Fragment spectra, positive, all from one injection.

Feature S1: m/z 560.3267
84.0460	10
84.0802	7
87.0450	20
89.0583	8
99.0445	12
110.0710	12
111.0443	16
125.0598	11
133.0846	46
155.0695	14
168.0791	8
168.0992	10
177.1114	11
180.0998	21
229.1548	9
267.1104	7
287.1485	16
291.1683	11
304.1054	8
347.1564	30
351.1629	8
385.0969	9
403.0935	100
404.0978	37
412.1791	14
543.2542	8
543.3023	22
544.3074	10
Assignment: Composition C24H50NO13+; not identified further. This scan alone may not settle the call. RT 191 s.

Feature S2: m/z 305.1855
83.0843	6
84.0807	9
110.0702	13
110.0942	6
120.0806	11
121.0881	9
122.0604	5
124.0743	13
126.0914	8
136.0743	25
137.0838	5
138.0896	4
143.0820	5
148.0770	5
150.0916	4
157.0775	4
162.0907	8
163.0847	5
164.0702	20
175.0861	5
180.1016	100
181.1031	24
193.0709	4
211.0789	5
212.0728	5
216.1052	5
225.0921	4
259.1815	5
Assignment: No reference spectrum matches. Candidate ion formulas, none certain: C17H25N2O3+ 0.87. The first would be C17H24N2O3 as [M+H]+. Assuming C17H25N2O3+: peaks explained: 180.1016 C10H14NO2+, 175.0861 C10H11N2O+, 164.0702 C9H10NO2+, 162.0907 C10H12NO+, 150.0916 C9H12NO+, 136.0743 C8H10NO+, 126.0914 C7H12NO+, 124.0743 C7H10NO+, 122.0604 C7H8NO+, 120.0806 C8H10N+, 84.0807 C5H10N+, 83.0843 C6H11+. RT 192 s.

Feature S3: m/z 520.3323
70.0647	4
84.0797	6
86.0946	7
87.0433	8	C4H7O2+
89.0592	81	C4H9O2+ (*CCOCCO)
108.0795	3
116.0685	3
130.0852	4
133.0849	100	C6H13O3+ (*CCOCCOCCO)
134.0897	6
152.0724	4
156.0758	4
164.0748	4
168.1028	3
175.0956	3
177.1116	32	C8H17O4+ (*CCOCCOCCOCCO)
178.1183	3
180.0998	17
206.1189	7
216.1040	4
221.1386	7
229.1531	4
265.1642	3
327.2036	4
381.1148	3
439.1927	4
503.3108	11
504.3059	5
Assignment: [M+NH4]+ of C22H46O12, probably undecaethylene glycol, OCCOCCOCCOCCOCCOCCOCCOCCOCCOCCOCCO. This scan alone may not settle the call. Confidence 0.79. RT 193 s.
Ranked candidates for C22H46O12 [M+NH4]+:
  undecaethylene glycol, OCCOCCOCCOCCOCCOCCOCCOCCOCCOCCOCCO (79%)
  CCOC(O)COCCOCCOCCOCCOCCOCCOCCOCCOCCO (5%)
  not listed (16%)

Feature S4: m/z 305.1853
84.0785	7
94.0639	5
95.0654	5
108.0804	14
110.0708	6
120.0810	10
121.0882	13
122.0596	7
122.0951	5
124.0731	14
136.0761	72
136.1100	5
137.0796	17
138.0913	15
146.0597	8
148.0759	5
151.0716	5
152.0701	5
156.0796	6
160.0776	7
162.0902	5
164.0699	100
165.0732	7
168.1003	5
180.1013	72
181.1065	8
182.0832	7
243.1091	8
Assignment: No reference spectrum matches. No formula scored well. Small ions: 156.0796 C11H10N+, 152.0701 C8H10NO2+, 138.0913 C8H12NO+, 122.0596 C7H8NO+, 120.0810 C8H10N+, 110.0708 C5H8N3+, 108.0804 C7H10N+, 94.0639 C6H8N+. RT 195 s.

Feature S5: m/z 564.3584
84.0801	27
89.0584	37	C4H9O2+
120.0777	19
122.0919	17
130.0869	28
133.0862	48	C6H13O3+
147.0726	16
166.0856	21	C9H12NO2+
168.1036	17
177.1115	24	C8H17O4+
180.1009	100	C10H14NO2+
206.0808	14	C11H12NO3+
206.1148	21
210.1125	15	C11H16NO3+
222.1138	16
227.1107	12	C8H19O7+
272.1056	14
274.1062	13	C15H16NO4+
306.1837	12	C21H24NO+
311.1282	13
369.1469	15
403.0919	14
404.1007	25
405.0986	18
424.1873	16
425.2408	16
548.2761	12
562.2767	17
Assignment: Tentative composition C24H54NO13+. Confidence 0.59. RT 200 s.

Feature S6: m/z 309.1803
83.0844	33	C6H11+
95.0847	6	C7H11+
107.0489	5	C7H7O+
108.0802	7	C7H10N+
122.0598	8	C7H8NO+ loss of C9H17NO3
124.0755	22	C7H10NO+ loss of C9H15NO3
126.0904	100	C7H12NO+ loss of C9H13NO3
127.0928	6
136.0749	35	C8H10NO+ loss of C8H15NO3
138.0903	41	C8H12NO+ loss of C8H13NO3
139.0937	6
148.0748	12	C9H10NO+ loss of C7H15NO3
152.0715	10
164.0698	48	C9H10NO2+ loss of C7H15NO2
166.0851	79	C9H12NO2+ loss of C7H13NO2
167.0881	9
168.0942	6
180.1023	20
204.1025	7
219.0805	8
237.0926	9
247.0745	60
248.0825	5
249.1610	5
263.1747	9	C15H23N2O2+ loss of CH2O2
265.0842	5
291.1695	36	C16H23N2O3+ loss of H2O
292.1700	11
Assignment: Composition C16H25N2O4+; not identified further. This scan alone may not settle the call. Confidence 0.92. RT 204 s.

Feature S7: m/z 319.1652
83.0860	6	C6H11+
84.0834	2
108.0797	5	C7H10N+
124.0755	3
126.0899	12	C7H12NO+ loss of C10H11NO3
132.0802	4	C9H10N+ loss of C8H13NO4
136.0741	5	C8H10NO+ loss of C9H13NO3
150.0907	15	C9H12NO+ loss of C8H11NO3
164.0699	4
178.0854	14	C10H12NO2+ loss of C7H11NO2
180.0999	8
190.0855	2
195.0875	2
196.0959	100	C10H14NO3+ loss of C7H9NO
197.1012	5
202.1198	2
213.1055	2
227.1136	2
228.1222	2
234.1124	5	C13H16NO3+ loss of C4H7NO
241.0971	2
246.1346	11	C14H18N2O2+•
247.1423	7	C14H19N2O2+ loss of C3H4O2
248.1296	2
257.1646	8	C16H21N2O+ loss of CH2O3
276.1581	3
301.1549	6
319.1614	2	C17H23N2O4+ (precursor)
Assignment: Tentative composition C17H23N2O4+. This scan alone may not settle the call. Confidence 0.69. RT 205 s.

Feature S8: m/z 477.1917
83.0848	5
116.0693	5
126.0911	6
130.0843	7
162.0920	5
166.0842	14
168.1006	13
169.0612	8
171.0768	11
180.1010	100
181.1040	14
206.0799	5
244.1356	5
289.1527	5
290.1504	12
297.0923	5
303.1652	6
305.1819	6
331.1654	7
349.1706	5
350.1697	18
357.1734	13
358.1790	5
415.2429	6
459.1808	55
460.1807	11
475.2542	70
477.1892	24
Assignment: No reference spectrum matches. No formula scored well. Neutral losses: H2O to 459.1808. Small ions: 126.0911 C7H12NO+. RT 210 s.

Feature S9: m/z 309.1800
83.0847	40	C6H11+
84.0834	2
95.0849	4
106.0652	2
107.0487	5	C7H7O+
110.0937	2
120.0803	5	C8H10N+ loss of C8H15NO4
121.0868	2
126.0909	61	C7H12NO+ loss of C9H13NO3
127.0937	4
136.0745	2
138.0906	40	C8H12NO+ loss of C8H13NO3
139.0928	3
148.0735	3
152.0700	4
162.0889	2
166.0855	100	C9H12NO2+ loss of C7H13NO2
167.0892	4
168.0991	2
180.1026	6
182.1102	2
184.0977	4
218.1192	2
249.1621	3
263.1779	2
274.1455	2
291.1685	18	C16H23N2O3+ loss of H2O
292.1772	2
Assignment: Tentative composition C16H25N2O4+. This scan alone may not settle the call. Confidence 0.70. RT 212 s.

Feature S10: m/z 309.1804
83.0849	64	C6H11+
84.0809	6	C5H10N+
95.0850	4	C7H11+
105.0686	3
108.0794	3
120.0801	4	C8H10N+ loss of C8H15NO4
124.0748	11	C7H10NO+ loss of C9H15NO3
126.0903	95	C7H12NO+ loss of C9H13NO3
127.0910	3
134.0953	3
136.0758	3
138.0907	41	C8H12NO+ loss of C8H13NO3
139.0924	3
148.0747	9	C9H10NO+ loss of C7H15NO3
164.0703	6	C9H10NO2+ loss of C7H15NO2
166.0853	100	C9H12NO2+ loss of C7H13NO2
167.0876	8
168.0976	5
180.1019	10	C10H14NO2+ loss of C6H11NO2
204.1021	5
246.1457	3
246.1835	3
249.1597	8	C14H21N2O2+ loss of C2H4O2
263.1747	5	C15H23N2O2+ loss of CH2O2
264.1737	3
272.1252	3
291.1695	31	C16H23N2O3+ loss of H2O
292.1754	3
Assignment: Tentative composition C16H25N2O4+. This scan alone may not settle the call. Confidence 0.84. RT 214 s.

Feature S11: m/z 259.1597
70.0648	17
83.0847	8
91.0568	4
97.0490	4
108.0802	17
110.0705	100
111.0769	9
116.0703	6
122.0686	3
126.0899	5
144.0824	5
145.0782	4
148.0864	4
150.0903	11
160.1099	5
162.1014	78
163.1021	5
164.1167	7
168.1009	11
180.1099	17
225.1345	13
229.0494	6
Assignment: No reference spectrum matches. No formula scored well. Small ions: 110.0705 C5H8N3+, 108.0802 C7H10N+, 70.0648 C4H8N+. Often a marker: 110.0705 (histidine immonium), 70.0648 (proline immonium); isomers are possible. RT 216 s.

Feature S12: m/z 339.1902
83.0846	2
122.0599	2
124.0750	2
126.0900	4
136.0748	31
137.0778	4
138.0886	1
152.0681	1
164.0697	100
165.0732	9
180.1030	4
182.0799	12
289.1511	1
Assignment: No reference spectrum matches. Candidate ion formulas, none certain: C17H27N2O5+ 0.66. Assuming C17H27N2O5+: peaks explained: 182.0799 C9H12NO3+, 164.0697 C9H10NO2+, 136.0748 C8H10NO+, 126.0900 C7H12NO+. RT 217 s.

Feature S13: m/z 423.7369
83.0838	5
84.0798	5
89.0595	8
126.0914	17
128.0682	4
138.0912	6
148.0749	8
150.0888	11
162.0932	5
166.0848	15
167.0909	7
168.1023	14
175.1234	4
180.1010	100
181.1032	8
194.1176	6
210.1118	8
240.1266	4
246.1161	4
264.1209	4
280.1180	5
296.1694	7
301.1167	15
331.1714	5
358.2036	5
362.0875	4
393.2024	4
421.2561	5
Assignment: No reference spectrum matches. No formula scored well. Small ions: 138.0912 C8H12NO+, 126.0914 C7H12NO+, 89.0595 C4H9O2+. RT 219 s.

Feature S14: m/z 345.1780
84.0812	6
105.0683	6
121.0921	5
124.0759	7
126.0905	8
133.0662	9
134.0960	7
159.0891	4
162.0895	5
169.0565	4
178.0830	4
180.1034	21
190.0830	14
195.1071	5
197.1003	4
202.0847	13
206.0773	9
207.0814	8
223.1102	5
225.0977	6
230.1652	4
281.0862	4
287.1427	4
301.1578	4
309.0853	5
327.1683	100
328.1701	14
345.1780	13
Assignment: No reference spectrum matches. No formula scored well. Small ions: 134.0960 C9H12N+, 124.0759 C7H10NO+, 84.0812 C5H10N+. RT 221 s.

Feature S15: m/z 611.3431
98.0592	2
126.0903	2
142.0852	1
166.0856	6	C9H12NO2+
180.1007	7	C10H14NO2+
303.1705	1
327.1690	1
343.1642	26	C19H23N2O4+
344.1716	32	C19H24N2O4+•
345.1800	79	C19H25N2O4+
346.1835	15
347.1858	2
466.2311	3
468.2490	6
469.2560	5	C28H37O6+ loss of C5H10N4O
470.2640	67	C26H36N3O5+ loss of C7H11NO2
471.2672	21
472.2699	3
484.2413	4	C26H34N3O6+ loss of C7H13NO
485.2503	3
486.2590	58	C26H36N3O6+ loss of C7H11NO
487.2638	17
488.2649	3
565.3025	2
591.3156	4
592.3156	1
609.3266	18
611.3424	100	C33H47N4O7+ (precursor)
Assignment: Tentative composition C33H47N4O7+. This spectrum alone may not be enough to confirm it. Confidence 0.61. RT 224 s.

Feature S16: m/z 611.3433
124.0753	2
126.0905	1
142.0851	4	C7H12NO2+
166.0858	6	C9H12NO2+
180.1015	4	C10H14NO2+
303.1698	1
319.1645	1
327.1712	1
343.1653	4	C19H23N2O4+
344.1722	7
345.1807	72	C19H25N2O4+
346.1841	16
347.1873	2
468.2491	2
469.2524	1
470.2645	85
471.2679	25
472.2697	4
484.2412	1
486.2595	58
487.2629	18
488.2657	3
593.3309	2
609.3252	4
611.3423	100	C33H47N4O7+ (precursor)
Assignment: Tentative composition C33H47N4O7+. This scan alone may not settle the call. Confidence 0.62. RT 225 s.

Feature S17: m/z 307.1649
92.0484	19	C6H6N+
94.0633	9
95.0845	11	C7H11+
97.0644	14	C6H9O+
108.0433	66	C6H6NO+ loss of C10H17NO3
122.0594	100	C7H8NO+ loss of C9H15NO3
123.0652	10
124.0748	22	C7H10NO+ loss of C9H13NO3
136.0746	26	C8H10NO+ loss of C8H13NO3
138.0902	73	C8H12NO+ loss of C8H11NO3
140.1063	25	C8H14NO+ loss of C8H9NO3
150.0540	57	C8H8NO2+ loss of C8H15NO2
152.0684	12
156.0106	25
156.0760	76
160.0748	31	C10H10NO+ loss of C6H13NO3
164.0697	34	C9H10NO2+ loss of C7H13NO2
173.0566	9
174.0903	17	C11H12NO+ loss of C5H11NO3
180.1011	57	C10H14NO2+ loss of C6H9NO2
202.0870	9
202.1212	32	C13H16NO+ loss of C3H7NO3
216.1026	11
216.1380	12	C14H18NO+ loss of C2H5NO3
230.1161	29	C14H16NO2+ loss of C2H7NO2
244.1327	26	C15H18NO2+ loss of CH5NO2
272.1265	18	C16H18NO3+ loss of H2O + NH3
289.1542	26	C16H21N2O3+ loss of H2O
Assignment: C16H23N2O4+; most likely C16H22N2O4 as [M+H]+. No structure assigned. This scan alone may not settle the call. Confidence 0.82. RT 227 s.

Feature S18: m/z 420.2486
83.0844	2
108.0788	3
126.0902	7	C7H12NO+
128.0689	8
150.0899	3
162.1265	4
166.0864	3
168.1016	17	C9H14NO2+
174.1270	33	C12H16N+
175.1312	5
180.1012	7	C10H14NO2+
182.1145	3
190.1576	3
206.1146	3
216.1368	8	C14H18NO+
217.1399	2
233.1637	3
234.1476	100	C14H20NO2+ loss of C8H14N2O3
235.1520	18
250.1450	3
251.1753	5	C14H23N2O2+ loss of C8H11NO3
293.1852	6	C16H25N2O3+ loss of C6H9NO2
295.1634	10	C15H23N2O4+ loss of C7H11NO
296.1658	3
299.2093	3
359.2317	7	C21H31N2O3+ loss of CH3NO2
376.2563	3
420.2510	2	C22H34N3O5+ (precursor)
Assignment: Tentative composition C22H34N3O5+. Confidence 0.76. RT 230 s.

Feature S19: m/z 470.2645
83.0852	2
110.0700	1
126.0904	5	C7H12NO+
156.0762	3
166.0856	10	C9H12NO2+
167.0887	1
178.0852	2
180.1011	6	C10H14NO2+
194.0806	1
271.1432	1
272.1500	2
285.1588	5	C17H21N2O2+ loss of C9H15NO3
286.1662	1
303.1702	3
343.1636	2
344.1727	16	C19H24N2O4+•
345.1803	100	C19H25N2O4+ loss of C7H11NO
346.1837	23
347.1870	3
470.2638	59	C26H36N3O5+ (precursor)
Assignment: Tentative composition C26H36N3O5+. Possibly formed in the source. Confidence 0.90. RT 234 s.

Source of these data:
Sample origin: Homo sapiens
Acquired on: maXis
Study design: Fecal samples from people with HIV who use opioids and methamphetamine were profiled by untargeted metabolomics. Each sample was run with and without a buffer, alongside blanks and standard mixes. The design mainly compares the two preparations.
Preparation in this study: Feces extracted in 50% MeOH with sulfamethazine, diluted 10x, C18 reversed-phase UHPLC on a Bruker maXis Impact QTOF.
Material: feces
Method: C18 RP-UHPLC, Bruker maXis Impact
Treatment: no buffer
Clinical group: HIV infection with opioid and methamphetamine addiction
Extract: 50% methanol
Project: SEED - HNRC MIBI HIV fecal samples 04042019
Keywords: CMI, SEED, HIV, fecal, Human
